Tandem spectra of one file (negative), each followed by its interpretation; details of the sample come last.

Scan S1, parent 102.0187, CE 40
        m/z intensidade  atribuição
     56.013         253 C2H2NO- loss of CH2O2
     59.013        2423 C2H3O2- loss of HNCO
     60.008        4058 CH2NO2- loss of C2H2O
     83.930         241
     84.930         237
     99.924        1609
    102.019       10000 precursor
-> Best ion formula, uncertain: C3H4NO3-. Estimated probability 0.83. The spectrum may be mixed. Observed at 6.2 min.

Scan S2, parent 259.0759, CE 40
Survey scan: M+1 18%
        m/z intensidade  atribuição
     59.013         385   C2H3O2-
     82.029        1412   C4H4NO-
     93.033         287    C6H5O-
     99.925        1803
    112.040         387  C5H6NO2-
    128.034         581  C5H6NO3-
    130.086         656 C6H12NO2-
    135.043         377   C8H7O2-
    143.119         349
    153.021         435  C4H9O4S-
    153.066         330 C7H9N2O2-
    158.118         334
    167.082        4023 C8H11N2O2- loss of C2H4O2S
    200.859        1653
    211.071        1063 C9H11N2O4- loss of CH4S
    215.040         323
    215.083        1923 C9H15N2O2S- loss of CO2
    259.073       10000 precursor
-> Best ion formula, uncertain: C10H15N2O4S-. Estimated probability 0.80. Observed at 6.2 min.

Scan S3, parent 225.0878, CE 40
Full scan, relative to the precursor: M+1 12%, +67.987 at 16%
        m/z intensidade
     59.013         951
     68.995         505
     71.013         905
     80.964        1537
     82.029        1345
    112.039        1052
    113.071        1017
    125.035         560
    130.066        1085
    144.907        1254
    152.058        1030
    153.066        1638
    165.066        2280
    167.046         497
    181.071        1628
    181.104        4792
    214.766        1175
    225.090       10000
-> Mass differences fit C2H4O2 to 165.066. By mass alone: 113.071 C5H9N2O-, 112.039 C5H6NO2-, 71.013 C3H3O2-, 59.013 C2H3O2-. Observed at 6.2 min.

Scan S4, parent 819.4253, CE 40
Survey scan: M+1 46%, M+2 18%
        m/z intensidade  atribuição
     82.028        1696   C4H4NO-
    113.072        2050  C5H9N2O-
    114.056        1337  C5H8NO2-
    116.071        3137 C5H10NO2-
    127.051        1786 C5H7N2O2-
    128.034       10000  C5H6NO3-
    129.103        1639 C6H13N2O-
    153.066        1890 C7H9N2O2-
    169.133        3086 C9H17N2O-
    212.140        2117
    213.125        6582
    215.073        4480
    226.157        2019  C16H20N-
    239.066        1481
    270.143        1489
    579.346        3425
    819.414        6431 precursor
-> Likely formula C38H60N8O12 ([M-H]-, ion C38H59N8O12-). Class: Polypeptides. Estimated probability 0.74. Observed at 6.2 min.

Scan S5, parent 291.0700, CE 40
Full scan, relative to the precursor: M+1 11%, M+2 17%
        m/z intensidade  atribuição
     79.956        3181
    127.050         936
    211.112       10000 C15H15O- loss of SO3
    211.157         541
    247.109         454
    291.066        6226 precursor
-> Best ion formula, uncertain: C15H15O4S-. Estimated probability 0.52. Observed at 6.2 min.

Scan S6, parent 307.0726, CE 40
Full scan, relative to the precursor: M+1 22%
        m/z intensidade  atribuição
     69.027         407
     94.028         991   C5H4NO-
    167.060         469  C11H7N2-
    191.061         723  C13H7N2-
    205.076        6782  C14H9N2-
    207.096         523
    221.064         506
    227.105        1191
    233.071       10000 C15H9N2O- loss of C2H2O3
    263.082        7280 C16H11N2O2- loss of CO2
    270.320         438
    307.072        7031 precursor
-> Likely Flazin, O=C(O)c1cc2c([nH]c3ccccc32)c(-c2ccc(CO)o2)n1 (C17H12N2O4, [M-H]-). Class: Harmala alkaloids. Estimated probability 0.74. Observed at 6.2 min.
Possible structures for C17H12N2O4 [M-H]- (probability): 0.74 Flazin, O=C(O)c1cc2c([nH]c3ccccc32)c(-c2ccc(CO)o2)n1; 0.26 none of these

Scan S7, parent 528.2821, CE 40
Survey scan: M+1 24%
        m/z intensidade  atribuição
     66.033         264    C4H4N-
     73.039         580
    100.932         423
    113.071        1418  C5H9N2O-
    114.054         347
    115.919         302
    116.927         415
    130.086        1346 C6H12NO2-
    170.093         873
    181.135         454
    183.148        1721 C10H19N2O-
    200.108         475
    226.088         388
    227.139        5425 C11H19N2O3-
    300.136         672
    313.187         264 C14H25N4O4-
    427.289         318
    528.279       10000 precursor
-> [M-H]- of C27H39N5O6; a weak lead is CCC(C)C(NC(=O)C1CCCN1C(=O)C(Cc1ccccc1)NC(=O)C1CCCN1C(=O)CN)C(=O)O or something close to it. Estimated probability 0.52. Observed at 6.2 min.
Possible structures for C27H39N5O6 [M-H]- (probability): 0.16 CC(C)CC(NC(=O)C1CCCN1C(=O)C(Cc1ccccc1)NC(=O)C1CCCN1C(=O)CN)C(=O)O; 0.08 CCC(C)C(NC(=O)C1CCCN1C(=O)C(Cc1ccccc1)NC(=O)C1CCCN1C(=O)CN)C(=O)O; 0.76 none of these

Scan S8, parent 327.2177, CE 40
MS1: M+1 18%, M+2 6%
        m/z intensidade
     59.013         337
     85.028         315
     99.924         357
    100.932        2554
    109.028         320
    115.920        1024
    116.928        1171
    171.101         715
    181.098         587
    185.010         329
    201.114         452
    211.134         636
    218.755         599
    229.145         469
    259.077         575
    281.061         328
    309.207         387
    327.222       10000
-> Mass differences fit H2O to 309.207. By mass alone: 59.013 C2H3O2-. Observed at 6.2 min.

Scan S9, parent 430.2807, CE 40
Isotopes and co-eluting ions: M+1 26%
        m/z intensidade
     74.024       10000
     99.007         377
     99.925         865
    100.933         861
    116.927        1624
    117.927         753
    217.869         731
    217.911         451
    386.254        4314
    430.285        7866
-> Ranked ion formulas (unconfirmed): C22H40NO7- (51% of fragment height). Assuming C22H40NO7-: fragment formulas: 386.254 C20H36NO6-, 74.024 C2H4NO2-. Observed at 6.2 min.

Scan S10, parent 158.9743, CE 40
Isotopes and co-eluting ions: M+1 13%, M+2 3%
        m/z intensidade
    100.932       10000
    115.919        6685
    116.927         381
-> Likely inorganic or metal-containing ion. Estimated probability 0.80. Observed at 6.2 min.

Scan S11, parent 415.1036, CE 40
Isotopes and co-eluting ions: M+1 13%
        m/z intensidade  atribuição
     74.023         809
    116.882         589
    116.927         859
    125.024        3633   C6H5O3-
    128.035         580
    133.028        1343   C8H5O2-
    134.036         711
    135.044       10000   C8H7O2-
    151.002         776
    153.002         721   C3H5O7-
    161.023        7466   C9H5O3-
    169.133         625
    179.035        4912   C9H7O4-
    180.996        2008
    208.990        5288
    253.071        4880 C12H13O6-
    335.016        1913
    415.099        6733 precursor
-> [M-H]- of C21H20O9; a weak lead is O=C(C=Cc1ccc(O)c(O)c1)OCC(O)COC(=O)C=Cc1ccc(O)c(O)c1 or something close to it. Estimated probability 0.51. Observed at 6.2 min.
Possible structures for C21H20O9 [M-H]- (probability): 0.16 O=C(C=Cc1ccc(O)c(O)c1)OCC(O)COC(=O)C=Cc1ccc(O)c(O)c1; 0.14 O=C(C=Cc1ccc(O)c(O)c1)OCC(CO)OC(=O)C=Cc1ccc(O)c(O)c1; 0.70 none of these

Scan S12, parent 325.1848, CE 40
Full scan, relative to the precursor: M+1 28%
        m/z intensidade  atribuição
    130.085         149
    151.002         211
    170.003         130
    183.011        3755  C8H7O3S-
    184.019         293
    197.026         353  C9H9O3S-
    200.979         190
    218.881         211
    325.184       10000 precursor
-> [M-H]- of C18H30O3S; a weak lead is 4-dodecan-6-ylbenzenesulfonic acid, CCCCCCC(CCCCC)c1ccc(S(=O)(=O)O)cc1 or something close to it. Estimated probability 0.52. Observed at 6.2 min.
Possible structures for C18H30O3S [M-H]- (probability): 0.30 4-dodecan-3-ylbenzenesulfonic acid, CCCCCCCCCC(CC)c1ccc(S(=O)(=O)O)cc1; 0.09 4-dodecan-2-ylbenzenesulfonic acid, CCCCCCCCCCC(C)c1ccc(S(=O)(=O)O)cc1; 0.03 4-dodecan-6-ylbenzenesulfonic acid, CCCCCCC(CCCCC)c1ccc(S(=O)(=O)O)cc1; 0.03 4-(4,6,8-trimethylnonan-3-yl)benzenesulfonic acid, CCC(c1ccc(S(=O)(=O)O)cc1)C(C)CC(C)CC(C)C; 0.55 none of these

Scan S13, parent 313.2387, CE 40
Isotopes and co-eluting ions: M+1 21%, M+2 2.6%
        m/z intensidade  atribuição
     58.005         246
     99.081         864   C6H11O-
    127.111         200   C8H15O-
    129.091        1166  C7H13O2-
    130.087         161
    139.112         526   C9H15O-
    171.101         140  C9H15O3-
    183.102         271 C10H15O3-
    183.138        2212 C11H19O2-
    183.175         114  C12H23O-
    185.009         300
    195.138         225 C12H19O2-
    201.113         889 C10H17O4-
    220.074         149
    233.059         372
    277.216         257 C18H29O2- loss of 2 H2O
    295.230         555
    313.238       10000 precursor
-> Likely formula C18H34O4 ([M-H]-, ion C18H33O4-). Estimated probability 0.99. Observed at 6.2 min.

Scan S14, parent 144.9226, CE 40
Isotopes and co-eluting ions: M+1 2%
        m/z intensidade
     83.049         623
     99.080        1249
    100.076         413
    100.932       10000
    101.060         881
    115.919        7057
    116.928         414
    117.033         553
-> Likely inorganic or metal-containing ion. Estimated probability 0.80. Observed at 6.2 min.

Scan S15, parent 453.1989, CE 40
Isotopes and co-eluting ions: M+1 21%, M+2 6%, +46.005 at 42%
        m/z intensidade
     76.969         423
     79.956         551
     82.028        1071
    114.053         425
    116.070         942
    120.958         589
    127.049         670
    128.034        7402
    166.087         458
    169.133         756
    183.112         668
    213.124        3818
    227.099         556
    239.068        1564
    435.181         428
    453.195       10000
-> Likely magnesium adduct ion: MgC18H36NO8Cl-. Estimated probability 0.52. Observed at 6.2 min.

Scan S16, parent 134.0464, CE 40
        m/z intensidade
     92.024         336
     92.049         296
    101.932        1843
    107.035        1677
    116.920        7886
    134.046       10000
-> The ion is C5H4N5-. The spectrum may be mixed. Observed at 6.2 min.

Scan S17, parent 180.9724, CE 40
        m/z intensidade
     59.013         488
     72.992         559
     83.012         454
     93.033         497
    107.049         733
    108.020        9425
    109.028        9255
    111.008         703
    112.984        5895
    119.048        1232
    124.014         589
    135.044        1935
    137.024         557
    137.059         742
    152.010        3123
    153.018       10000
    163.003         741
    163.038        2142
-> By mass alone: 72.992 C2HO3-. The spectrum may be mixed. Observed at 6.2 min.

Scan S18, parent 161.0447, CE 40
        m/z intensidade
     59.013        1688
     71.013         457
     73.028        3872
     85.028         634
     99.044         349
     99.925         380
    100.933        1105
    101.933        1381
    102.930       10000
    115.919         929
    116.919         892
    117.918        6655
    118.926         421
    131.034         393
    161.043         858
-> Best ion formula, uncertain: C6H9O5-. Much of the strong signal is not assigned to this ion. The spectrum may be mixed. Observed at 6.2 min.

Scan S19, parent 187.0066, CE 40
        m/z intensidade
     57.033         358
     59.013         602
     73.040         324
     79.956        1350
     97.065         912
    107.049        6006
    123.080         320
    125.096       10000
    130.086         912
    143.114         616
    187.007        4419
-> Likely formula C7H8O4S ([M-H]-, ion C7H7O4S-). The spectrum may be mixed. Observed at 6.2 min.

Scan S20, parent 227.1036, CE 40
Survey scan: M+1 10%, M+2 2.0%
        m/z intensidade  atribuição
     82.029        1968   C4H4NO-
     84.044         284
    100.932        1478
    112.039         721  C5H6NO2-
    115.919         855
    116.070         690 C5H10NO2-
    127.086        1488 C6H11N2O-
    155.082         303
    158.974         590
    183.056        2871
    183.112        7695 C9H15N2O2- loss of CO2
    183.144         316
    227.101       10000 precursor
-> [M-H]- of C10H16N2O4; probably Pyroglutamylvaline, CC(C)C(NC(=O)C1CCC(=O)N1)C(=O)O or a near isomer. Estimated probability 0.74. Observed at 6.2 min.
Possible structures for C10H16N2O4 [M-H]- (probability): 0.74 Pyroglutamylvaline, CC(C)C(NC(=O)C1CCC(=O)N1)C(=O)O; 0.04 2-[(5-oxopyrrolidine-2-carbonyl)amino]pentanoic acid, CCCC(NC(=O)C1CCC(=O)N1)C(=O)O; 0.22 none of these

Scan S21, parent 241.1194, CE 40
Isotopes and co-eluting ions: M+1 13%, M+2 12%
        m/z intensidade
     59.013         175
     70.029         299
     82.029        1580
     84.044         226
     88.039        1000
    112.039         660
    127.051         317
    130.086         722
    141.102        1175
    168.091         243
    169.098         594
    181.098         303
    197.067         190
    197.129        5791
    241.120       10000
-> Ranked ion formulas (unconfirmed): C11H17N2O4- (89% of fragment height). The first would be C11H18N2O4 as [M-H]-. Assuming C11H17N2O4-: fragments: 197.129 C10H17N2O2-, 181.098 C9H13N2O2-, 169.098 C8H13N2O2-, 141.102 C7H13N2O-, 130.086 C6H12NO2-, 127.051 C5H7N2O2-, 112.039 C5H6NO2-, 88.039 C3H6NO2-, 82.029 C4H4NO-, 70.029 C3H4NO-. Mass differences fit CO2 to 197.129. Observed at 6.2 min.

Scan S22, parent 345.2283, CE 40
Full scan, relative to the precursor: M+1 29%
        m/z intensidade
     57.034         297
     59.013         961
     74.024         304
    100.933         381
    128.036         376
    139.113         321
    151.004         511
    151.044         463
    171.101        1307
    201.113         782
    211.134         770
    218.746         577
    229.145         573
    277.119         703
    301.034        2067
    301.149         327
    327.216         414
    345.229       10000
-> Mass differences fit H2O to 327.216. By mass alone: 139.113 C9H15O-, 74.024 C2H4NO2-, 59.013 C2H3O2-, 57.034 C3H5O-. Observed at 6.2 min.

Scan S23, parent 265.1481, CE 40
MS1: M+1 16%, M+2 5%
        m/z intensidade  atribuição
     96.959        9541     HO4S-
    221.083         307
    265.148       10000 precursor
-> [M-H]- of C12H26O4S; probably Dodecyl sulfate, CCCCCCCCCCCCOS(=O)(=O)O or a near isomer. Estimated probability 0.78. Observed at 6.2 min.
Possible structures for C12H26O4S [M-H]- (probability): 0.78 Dodecyl sulfate, CCCCCCCCCCCCOS(=O)(=O)O; 0.22 none of these

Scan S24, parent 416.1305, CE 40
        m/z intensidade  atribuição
     74.024       10000  C2H4NO2-
     87.007         706   C3H3O3-
     88.039        1922  C3H6NO2-
    102.055        1853  C4H8NO2-
    104.034        2140  C3H6NO3-
    116.928         907
    127.050         799 C5H7N2O2-
    128.034        9302  C5H6NO3-
    135.045        1516   C8H7O2-
    140.033        2780  C6H6NO3-
    146.044        2634  C5H8NO4-
    161.026         794
    179.035         732
    253.070         722 C12H13O6-
    287.090         770
    386.258        3529
    398.116         821 C16H20N3O9- loss of H2O
    416.127        7352 precursor
-> Likely formula C16H23N3O10 ([M-H]-, ion C16H22N3O10-). A better scan would help confirm this. Estimated probability 0.79. The spectrum may be mixed. Observed at 6.2 min.

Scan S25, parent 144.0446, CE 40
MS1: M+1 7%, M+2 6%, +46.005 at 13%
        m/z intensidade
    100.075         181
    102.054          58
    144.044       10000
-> Likely formula C9H7NO ([M-H]-, ion C9H6NO-). Observed at 6.2 min.
